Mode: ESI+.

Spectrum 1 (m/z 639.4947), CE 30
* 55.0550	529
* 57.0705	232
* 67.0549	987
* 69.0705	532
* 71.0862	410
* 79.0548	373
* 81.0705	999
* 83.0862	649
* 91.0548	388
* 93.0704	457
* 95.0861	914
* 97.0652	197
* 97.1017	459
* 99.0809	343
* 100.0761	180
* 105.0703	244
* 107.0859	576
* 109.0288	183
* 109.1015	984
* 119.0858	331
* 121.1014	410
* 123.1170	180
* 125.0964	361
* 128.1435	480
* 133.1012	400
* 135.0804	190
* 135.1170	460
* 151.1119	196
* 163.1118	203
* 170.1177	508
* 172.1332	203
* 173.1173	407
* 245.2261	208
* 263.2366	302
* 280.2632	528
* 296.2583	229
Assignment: Tentative formulas, best first: C36H67N2O7+ (score 0.69, explains 86%). Assuming C36H67N2O7+: fragment formulas: 173.1173 C9H17O3+, 172.1332 C9H18NO2+, 170.1177 C9H16NO2+, 163.1118 C11H15O+, 151.1119 C10H15O+, 135.1170 C10H15+, 135.0804 C9H11O+, 133.1012 C10H13+, 128.1435 C8H18N+, 125.0964 C8H13O+, 123.1170 C9H15+, 121.1014 C9H13+, 119.0858 C9H11+, 109.1015 C8H13+, 109.0288 C6H5O2+, 107.0859 C8H11+, 105.0703 C8H9+, 100.0761 C5H10NO+, 99.0809 C6H11O+, 97.1017 C7H13+, 97.0652 C6H9O+, 95.0861 C7H11+, 93.0704 C7H9+, 91.0548 C7H7+, 83.0862 C6H11+, 81.0705 C6H9+, 79.0548 C6H7+, 71.0862 C5H11+, 69.0705 C5H9+, 67.0549 C5H7+, 57.0705 C4H9+, 55.0550 C4H7+.

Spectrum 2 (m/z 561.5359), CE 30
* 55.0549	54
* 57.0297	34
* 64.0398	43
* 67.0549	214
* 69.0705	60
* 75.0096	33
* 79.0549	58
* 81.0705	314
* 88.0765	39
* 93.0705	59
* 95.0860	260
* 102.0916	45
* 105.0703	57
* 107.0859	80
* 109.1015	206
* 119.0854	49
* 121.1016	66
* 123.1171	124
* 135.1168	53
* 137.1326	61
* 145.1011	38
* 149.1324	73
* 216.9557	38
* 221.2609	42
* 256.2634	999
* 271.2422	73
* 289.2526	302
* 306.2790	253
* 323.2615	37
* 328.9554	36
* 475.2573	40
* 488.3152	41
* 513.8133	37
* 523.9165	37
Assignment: Best ion formula, uncertain: C36H69N2O2+.

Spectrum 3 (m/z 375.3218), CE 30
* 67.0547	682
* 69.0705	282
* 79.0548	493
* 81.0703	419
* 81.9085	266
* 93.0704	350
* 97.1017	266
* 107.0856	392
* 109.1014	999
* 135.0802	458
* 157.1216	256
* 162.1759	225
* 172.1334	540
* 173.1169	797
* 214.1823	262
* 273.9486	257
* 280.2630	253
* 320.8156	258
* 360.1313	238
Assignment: Small ions: 172.1334 C9H18NO2+, 109.1014 C8H13+, 107.0856 C8H11+, 97.1017 C7H13+, 93.0704 C7H9+, 81.0703 C6H9+, 79.0548 C6H7+, 69.0705 C5H9+, 67.0547 C5H7+.

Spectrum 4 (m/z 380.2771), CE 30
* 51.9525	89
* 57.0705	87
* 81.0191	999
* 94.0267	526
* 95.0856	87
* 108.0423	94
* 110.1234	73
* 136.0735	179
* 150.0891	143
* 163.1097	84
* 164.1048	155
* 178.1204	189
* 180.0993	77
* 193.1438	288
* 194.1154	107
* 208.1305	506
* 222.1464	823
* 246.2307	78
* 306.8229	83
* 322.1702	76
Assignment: Small ions: 95.0856 C7H11+, 57.0705 C4H9+.

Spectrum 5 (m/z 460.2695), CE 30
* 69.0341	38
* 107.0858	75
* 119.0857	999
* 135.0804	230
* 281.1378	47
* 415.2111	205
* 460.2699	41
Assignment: Small ions: 135.0804 C9H11O+, 119.0857 C9H11+, 107.0858 C8H11+.

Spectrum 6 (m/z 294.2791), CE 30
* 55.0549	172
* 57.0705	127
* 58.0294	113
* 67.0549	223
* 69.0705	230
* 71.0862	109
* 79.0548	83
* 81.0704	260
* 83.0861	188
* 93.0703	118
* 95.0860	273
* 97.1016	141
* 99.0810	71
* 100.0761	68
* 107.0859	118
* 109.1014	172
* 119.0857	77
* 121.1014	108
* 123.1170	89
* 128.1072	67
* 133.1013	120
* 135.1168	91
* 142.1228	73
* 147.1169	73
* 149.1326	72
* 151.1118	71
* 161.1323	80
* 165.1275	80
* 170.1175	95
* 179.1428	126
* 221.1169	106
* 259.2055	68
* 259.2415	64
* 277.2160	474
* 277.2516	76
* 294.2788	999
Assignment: Small ions: 165.1275 C11H17O+, 151.1118 C10H15O+, 149.1326 C11H17+, 142.1228 C8H16NO+, 128.1072 C7H14NO+, 123.1170 C9H15+, 121.1014 C9H13+, 109.1014 C8H13+, 107.0859 C8H11+, 100.0761 C5H10NO+, 99.0810 C6H11O+, 97.1016 C7H13+, 95.0860 C7H11+, 93.0703 C7H9+, 83.0861 C6H11+, 81.0704 C6H9+, 79.0548 C6H7+, 71.0862 C5H11+, 69.0705 C5H9+, 67.0549 C5H7+, 58.0294 C2H4NO+, 57.0705 C4H9+, 55.0549 C4H7+.

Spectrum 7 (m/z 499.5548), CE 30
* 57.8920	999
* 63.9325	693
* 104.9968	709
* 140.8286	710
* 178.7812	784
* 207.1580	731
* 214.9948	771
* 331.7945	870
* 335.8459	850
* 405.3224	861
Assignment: Reads as inorganic or metal-containing ion. Confidence 0.65.

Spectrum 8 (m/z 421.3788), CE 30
* 56.0501	73 = C3H6N+
* 67.0548	34
* 69.0704	45 = C5H9+
* 81.0704	20
* 93.0704	22
* 95.0860	41 = C7H11+
* 109.1014	103 = C8H13+
* 119.0856	25
* 137.0960	37
* 140.1069	54 = C8H14NO+
* 154.1225	999 = C9H16NO+
* 157.1334	56 = C8H17N2O+
* 168.1383	49 = C10H18NO+
* 171.1490	769 = C9H19N2O+
* 185.1646	23
* 404.3517	63
* 421.3781	263 = C26H49N2O2+ precursor
Assignment: Best ion formula, uncertain: C26H49N2O2+. Confidence 0.74.

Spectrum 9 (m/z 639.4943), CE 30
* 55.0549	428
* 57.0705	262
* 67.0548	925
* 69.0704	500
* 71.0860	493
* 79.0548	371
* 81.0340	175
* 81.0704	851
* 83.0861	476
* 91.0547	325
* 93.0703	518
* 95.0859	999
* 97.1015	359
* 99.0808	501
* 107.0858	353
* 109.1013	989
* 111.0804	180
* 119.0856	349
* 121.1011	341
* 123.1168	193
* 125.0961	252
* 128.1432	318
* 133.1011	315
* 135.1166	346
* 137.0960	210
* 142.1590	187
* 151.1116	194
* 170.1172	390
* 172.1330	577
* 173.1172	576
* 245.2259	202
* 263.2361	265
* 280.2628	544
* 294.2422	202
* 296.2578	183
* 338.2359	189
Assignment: Small ions: 125.0961 C8H13O+, 123.1168 C9H15+, 119.0856 C9H11+, 111.0804 C7H11O+, 109.1013 C8H13+, 107.0858 C8H11+, 99.0808 C6H11O+, 97.1015 C7H13+, 95.0859 C7H11+, 93.0703 C7H9+, 91.0547 C7H7+, 83.0861 C6H11+, 81.0704 C6H9+, 81.0340 C5H5O+, 79.0548 C6H7+, 71.0860 C5H11+, 69.0704 C5H9+, 67.0548 C5H7+, 57.0705 C4H9+, 55.0549 C4H7+. Often a marker: 91.0547 (benzyl or tropylium); isomers are possible.

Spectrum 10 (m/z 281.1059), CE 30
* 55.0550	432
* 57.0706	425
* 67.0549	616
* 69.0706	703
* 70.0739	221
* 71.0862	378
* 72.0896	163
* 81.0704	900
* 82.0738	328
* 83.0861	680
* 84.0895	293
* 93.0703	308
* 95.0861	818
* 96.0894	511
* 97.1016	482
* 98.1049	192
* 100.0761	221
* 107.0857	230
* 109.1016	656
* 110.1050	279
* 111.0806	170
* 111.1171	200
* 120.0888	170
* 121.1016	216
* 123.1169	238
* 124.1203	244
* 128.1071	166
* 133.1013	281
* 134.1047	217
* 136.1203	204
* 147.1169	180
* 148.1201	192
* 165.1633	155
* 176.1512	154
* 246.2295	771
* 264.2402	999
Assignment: Small ions: 147.1169 C11H15+, 133.1013 C10H13+, 128.1071 C7H14NO+, 123.1169 C9H15+, 121.1016 C9H13+, 111.1171 C8H15+, 111.0806 C7H11O+, 109.1016 C8H13+, 107.0857 C8H11+, 100.0761 C5H10NO+, 97.1016 C7H13+, 95.0861 C7H11+, 93.0703 C7H9+, 83.0861 C6H11+, 81.0704 C6H9+, 71.0862 C5H11+, 69.0706 C5H9+, 67.0549 C5H7+, 57.0706 C4H9+.

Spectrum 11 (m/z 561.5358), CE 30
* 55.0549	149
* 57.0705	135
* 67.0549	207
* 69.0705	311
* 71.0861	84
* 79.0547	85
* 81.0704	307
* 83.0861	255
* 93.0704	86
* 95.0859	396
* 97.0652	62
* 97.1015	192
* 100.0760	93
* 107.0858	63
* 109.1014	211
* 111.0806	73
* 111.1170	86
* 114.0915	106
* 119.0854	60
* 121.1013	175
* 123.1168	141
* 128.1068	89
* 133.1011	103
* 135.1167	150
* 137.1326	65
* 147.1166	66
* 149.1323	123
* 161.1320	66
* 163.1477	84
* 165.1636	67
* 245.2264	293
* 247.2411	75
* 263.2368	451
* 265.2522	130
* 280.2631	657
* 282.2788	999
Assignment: Small ions: 137.1326 C10H17+, 123.1168 C9H15+, 121.1013 C9H13+, 114.0915 C6H12NO+, 111.1170 C8H15+, 111.0806 C7H11O+, 109.1014 C8H13+, 107.0858 C8H11+, 100.0760 C5H10NO+, 97.1015 C7H13+, 97.0652 C6H9O+, 95.0859 C7H11+, 93.0704 C7H9+, 83.0861 C6H11+, 81.0704 C6H9+, 79.0547 C6H7+, 71.0861 C5H11+, 69.0705 C5H9+, 67.0549 C5H7+, 57.0705 C4H9+, 55.0549 C4H7+.

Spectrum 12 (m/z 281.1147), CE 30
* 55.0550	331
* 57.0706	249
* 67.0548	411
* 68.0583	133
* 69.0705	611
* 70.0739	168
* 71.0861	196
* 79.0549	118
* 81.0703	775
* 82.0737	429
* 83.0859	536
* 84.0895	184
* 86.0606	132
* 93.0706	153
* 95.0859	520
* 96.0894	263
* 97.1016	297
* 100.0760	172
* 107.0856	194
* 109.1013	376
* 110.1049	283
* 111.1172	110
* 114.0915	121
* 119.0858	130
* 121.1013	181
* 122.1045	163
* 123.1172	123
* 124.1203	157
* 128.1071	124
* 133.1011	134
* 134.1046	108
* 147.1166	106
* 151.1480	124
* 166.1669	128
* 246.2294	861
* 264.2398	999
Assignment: Small ions: 128.1071 C7H14NO+, 123.1172 C9H15+, 121.1013 C9H13+, 119.0858 C9H11+, 114.0915 C6H12NO+, 111.1172 C8H15+, 109.1013 C8H13+, 107.0856 C8H11+, 100.0760 C5H10NO+, 97.1016 C7H13+, 95.0859 C7H11+, 93.0706 C7H9+, 86.0606 C4H8NO+, 83.0859 C6H11+, 81.0703 C6H9+, 79.0549 C6H7+, 71.0861 C5H11+, 69.0705 C5H9+, 67.0548 C5H7+, 57.0706 C4H9+.

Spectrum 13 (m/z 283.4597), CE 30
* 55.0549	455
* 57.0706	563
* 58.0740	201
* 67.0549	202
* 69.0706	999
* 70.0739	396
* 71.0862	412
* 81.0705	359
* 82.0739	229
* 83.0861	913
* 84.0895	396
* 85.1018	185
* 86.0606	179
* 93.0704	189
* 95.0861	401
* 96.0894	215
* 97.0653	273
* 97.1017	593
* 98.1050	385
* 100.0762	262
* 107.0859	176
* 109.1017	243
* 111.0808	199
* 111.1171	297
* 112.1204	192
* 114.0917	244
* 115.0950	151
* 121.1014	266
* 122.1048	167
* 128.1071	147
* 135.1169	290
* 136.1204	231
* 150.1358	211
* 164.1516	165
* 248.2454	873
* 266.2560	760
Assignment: Small ions: 83.0861 C6H11+, 81.0705 C6H9+, 71.0862 C5H11+, 69.0706 C5H9+, 67.0549 C5H7+, 55.0549 C4H7+.

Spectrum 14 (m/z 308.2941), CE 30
* 55.0550	230 = C4H7+
* 57.0706	160 = C4H9+
* 67.0549	305 = C5H7+
* 69.0705	463 = C5H9+
* 71.0862	135 = C5H11+
* 79.0548	90 = C6H7+
* 81.0705	601 = C6H9+
* 83.0861	442 = C6H11+
* 93.0705	126 = C7H9+
* 95.0860	578 = C7H11+
* 97.0652	88 = C6H9O+
* 97.1016	293 = C7H13+
* 100.0761	82 = C5H10NO+
* 105.0703	70 = C8H9+
* 107.0859	148 = C8H11+
* 109.1015	384 = C8H13+
* 111.0808	66 = C7H11O+
* 111.1172	141 = C8H15+
* 114.0918	131 = C6H12NO+
* 119.0856	120 = C9H11+
* 121.1014	192 = C9H13+
* 123.1170	240 = C9H15+
* 128.1072	69 = C7H14NO+
* 133.1013	161 = C10H13+
* 135.1169	148 = C10H15+
* 137.1324	127 = C10H17+
* 147.1169	128 = C11H15+
* 149.1326	82 = C11H17+
* 151.1479	68 = C11H19+
* 161.1323	99 = C12H17+
* 175.1479	105
* 177.1638	75 = C13H21+
* 273.2576	420
* 291.1953	69
* 291.2682	787
* 308.2946	999 = C20H38NO+ precursor
Assignment: The ion is C20H38NO+. Confidence 0.99.

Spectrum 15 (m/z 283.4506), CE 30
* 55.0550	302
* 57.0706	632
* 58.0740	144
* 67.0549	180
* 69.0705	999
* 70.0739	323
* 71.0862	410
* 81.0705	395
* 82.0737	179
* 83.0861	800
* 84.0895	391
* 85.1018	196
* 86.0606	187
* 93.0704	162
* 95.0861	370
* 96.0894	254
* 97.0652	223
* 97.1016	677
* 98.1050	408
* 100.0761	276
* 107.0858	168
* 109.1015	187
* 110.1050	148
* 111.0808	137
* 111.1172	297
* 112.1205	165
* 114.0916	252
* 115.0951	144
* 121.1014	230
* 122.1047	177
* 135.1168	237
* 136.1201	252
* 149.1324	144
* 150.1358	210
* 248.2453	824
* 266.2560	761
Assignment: Small ions: 83.0861 C6H11+, 81.0705 C6H9+, 71.0862 C5H11+, 69.0705 C5H9+, 67.0549 C5H7+.

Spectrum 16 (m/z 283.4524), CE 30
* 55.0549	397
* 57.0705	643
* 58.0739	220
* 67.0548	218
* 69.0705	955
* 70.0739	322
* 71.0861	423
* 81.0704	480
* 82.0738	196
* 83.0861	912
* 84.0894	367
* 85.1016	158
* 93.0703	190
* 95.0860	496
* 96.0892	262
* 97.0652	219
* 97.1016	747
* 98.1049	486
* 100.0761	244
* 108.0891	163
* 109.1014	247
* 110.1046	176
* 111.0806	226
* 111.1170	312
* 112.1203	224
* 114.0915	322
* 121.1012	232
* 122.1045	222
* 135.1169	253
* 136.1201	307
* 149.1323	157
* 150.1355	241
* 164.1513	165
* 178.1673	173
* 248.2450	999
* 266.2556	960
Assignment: Small ions: 83.0861 C6H11+, 81.0704 C6H9+, 71.0861 C5H11+, 69.0705 C5H9+, 67.0548 C5H7+, 57.0705 C4H9+, 55.0549 C4H7+.
